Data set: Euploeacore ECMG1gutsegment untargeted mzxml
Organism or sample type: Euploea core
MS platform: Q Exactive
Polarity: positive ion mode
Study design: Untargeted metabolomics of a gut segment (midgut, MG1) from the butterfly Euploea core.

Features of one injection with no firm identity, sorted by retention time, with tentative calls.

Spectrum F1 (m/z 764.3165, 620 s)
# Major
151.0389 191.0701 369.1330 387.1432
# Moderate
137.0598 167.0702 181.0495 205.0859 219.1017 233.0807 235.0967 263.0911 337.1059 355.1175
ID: Tentatively COc1cc(C2OC(c3cc(OC)c(OC(CO)C(O)c4ccc(OC5OC(CO)C(O)C(O)C5O)c(OC)c4)c(OC)c3)C3COCC23)ccc1O or a related isomer (C37H46O16, [M+NH4]+). Class: Lignan glycosides. Confidence 0.52.
Fragment ions: 137.0598 = C8H9O2+ | 151.0389 = C8H7O3+ | 167.0702 = C9H11O3+ | 181.0495 = C9H9O4+ | 191.0701 = C11H11O3+ | 205.0859 = C12H13O3+ | 219.1017 = C13H15O3+ | 233.0807 = C13H13O4+ | 235.0967 = C13H15O4+ | 263.0911 = C14H15O5+ | 337.1059 = C20H17O5+ | 355.1175 = C20H19O6+ | 369.1330 = C21H21O6+ | 387.1432 = C21H23O7+

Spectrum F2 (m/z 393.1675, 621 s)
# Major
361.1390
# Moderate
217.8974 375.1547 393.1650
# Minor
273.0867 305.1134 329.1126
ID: Tentative formulas, best first: C19H25N2O7+, score 0.16. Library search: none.

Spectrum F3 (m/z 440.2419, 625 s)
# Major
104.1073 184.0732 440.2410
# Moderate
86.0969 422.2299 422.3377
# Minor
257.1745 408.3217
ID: Tentatively the lipid PC 11:0 (C19H38NO8P, [M+H]+). Confidence 0.91.
Fragment ions: 86.0969 = C5H12N+ | 104.1073 = C5H14NO+ | 184.0732 = C5H15NO4P+ | 422.2299 = C19H37NO7P+ (H2O lost) | 440.2410 = precursor

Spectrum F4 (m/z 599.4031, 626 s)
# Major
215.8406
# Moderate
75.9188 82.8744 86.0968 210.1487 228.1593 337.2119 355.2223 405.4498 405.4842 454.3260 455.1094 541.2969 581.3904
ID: Fragments with one fitting formula: 86.0968 C5H12N+. No formula scored well. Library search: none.

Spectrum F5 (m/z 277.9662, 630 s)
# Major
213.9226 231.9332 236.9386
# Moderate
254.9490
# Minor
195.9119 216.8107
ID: Likely inorganic or metal-containing ion. Confidence 0.80.

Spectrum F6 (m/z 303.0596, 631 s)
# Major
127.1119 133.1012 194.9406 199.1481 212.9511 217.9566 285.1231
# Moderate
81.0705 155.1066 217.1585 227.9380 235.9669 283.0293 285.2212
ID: Fragments with one fitting formula: 81.0705 C6H9+. No formula scored well. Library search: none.

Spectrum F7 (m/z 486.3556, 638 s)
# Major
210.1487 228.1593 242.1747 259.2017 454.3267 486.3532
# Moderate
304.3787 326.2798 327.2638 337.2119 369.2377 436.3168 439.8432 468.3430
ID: Tentative formulas, best first: C25H48N3O6+, score 0.21. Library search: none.

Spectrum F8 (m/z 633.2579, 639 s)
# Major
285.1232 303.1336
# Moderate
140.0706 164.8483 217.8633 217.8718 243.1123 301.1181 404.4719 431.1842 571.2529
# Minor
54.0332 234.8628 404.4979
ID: Ion C33H37N4O9+, likely [M+H]+ of C33H36N4O9; structure open. Class: Tetrapyrroles and derivatives. Confidence 0.74.
Fragment ions: 54.0332 = C3H4N+ | 140.0706 = C7H10NO2+ | 243.1123 = C14H15N2O2+ | 285.1232 = C16H17N2O3+ | 301.1181 = C16H17N2O4+ | 303.1336 = C16H19N2O4+

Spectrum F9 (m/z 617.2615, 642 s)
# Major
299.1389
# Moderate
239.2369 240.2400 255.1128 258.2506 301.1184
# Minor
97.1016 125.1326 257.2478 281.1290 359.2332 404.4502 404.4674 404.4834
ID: Tentative composition C33H37N4O8+. Class: Tetrapyrroles and derivatives. Confidence 0.85.
Fragment ions: 97.1016 = C7H13+ | 125.1326 = C9H17+ | 255.1128 = C15H15N2O2+ | 299.1389 = C17H19N2O3+ | 301.1184 = C16H17N2O4+

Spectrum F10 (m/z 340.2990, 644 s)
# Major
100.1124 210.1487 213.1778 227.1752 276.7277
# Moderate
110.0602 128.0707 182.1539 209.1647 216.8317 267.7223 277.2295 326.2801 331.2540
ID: Fragments with one fitting formula: 110.0602 C6H8NO+, 100.1124 C6H14N+. No formula scored well. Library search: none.

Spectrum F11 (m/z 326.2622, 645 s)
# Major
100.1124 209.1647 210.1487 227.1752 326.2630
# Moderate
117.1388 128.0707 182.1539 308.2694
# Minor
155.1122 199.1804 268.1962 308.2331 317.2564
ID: Fragments with one fitting formula: 117.1388 C6H17N2+, 100.1124 C6H14N+. No formula scored well. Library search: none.

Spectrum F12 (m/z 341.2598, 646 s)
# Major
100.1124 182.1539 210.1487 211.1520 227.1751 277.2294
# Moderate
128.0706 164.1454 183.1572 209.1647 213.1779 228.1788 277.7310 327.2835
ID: Fragments with one fitting formula: 100.1124 C6H14N+. No formula scored well. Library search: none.

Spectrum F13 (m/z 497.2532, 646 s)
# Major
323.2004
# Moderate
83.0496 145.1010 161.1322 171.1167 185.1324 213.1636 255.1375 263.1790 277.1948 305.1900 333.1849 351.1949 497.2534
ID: Tentatively calactin, CC1CC(O)C2(O)OC3CC4(C=O)C(CCC5C4CCC4(C)C(C6=CC(=O)OC6)CCC54O)CC3OC2O1 or a related isomer (C29H40O9, [M+H-2H2O]+). Confidence 0.68.
Fragment ions: 83.0496 = C5H7O+ | 145.1010 = C11H13+ | 161.1322 = C12H17+ | 171.1167 = C13H15+ | 185.1324 = C14H17+ | 213.1636 = C16H21+ | 255.1375 = C17H19O2+ | 263.1790 = C20H23+ | 277.1948 = C21H25+ | 305.1900 = C22H25O+ | 323.2004 = C22H27O2+ | 333.1849 = C23H25O2+ | 351.1949 = C23H27O3+ | 497.2534 = precursor
Candidates for C29H40O9 [M+H-2H2O]+, with the chance of each: calactin, CC1CC(O)C2(O)OC3CC4(C=O)C(CCC5C4CCC4(C)C(C6=CC(=O)OC6)CCC54O)CC3OC2O1 (0.16) | not listed (0.84)

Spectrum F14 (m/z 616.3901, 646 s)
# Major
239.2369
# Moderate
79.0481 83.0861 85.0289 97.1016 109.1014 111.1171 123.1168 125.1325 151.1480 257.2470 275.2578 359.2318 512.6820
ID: Fragments with one fitting formula: 151.1480 C11H19+, 125.1325 C9H17+, 123.1168 C9H15+, 111.1171 C8H15+, 109.1014 C8H13+, 97.1016 C7H13+, 85.0289 C4H5O2+, 83.0861 C6H11+. Tentative formulas, best first: C28H58NO13+, score 0.39. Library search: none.

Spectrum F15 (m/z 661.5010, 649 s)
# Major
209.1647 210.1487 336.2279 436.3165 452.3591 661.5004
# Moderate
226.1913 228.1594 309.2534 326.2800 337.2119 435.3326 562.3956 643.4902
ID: Tentative composition C36H65N6O5+. Another ion of the same compound would help confirm this. Confidence 0.78.
Fragment ions: 209.1647 = C12H21N2O+ | 210.1487 = C12H20NO2+ | 226.1913 = C12H24N3O+ | 228.1594 = C12H22NO3+ | 309.2534 = C18H33N2O2+ | 326.2800 = C18H36N3O2+ | 336.2279 = C18H30N3O3+ | 337.2119 = C18H29N2O4+ | 435.3326 = C24H43N4O3+ | 436.3165 = C24H42N3O4+ | 452.3591 = C24H46N5O3+ | 562.3956 = C30H52N5O5+ (C6H13N lost) | 643.4902 = C36H63N6O4+ (H2O lost) | 661.5004 = precursor
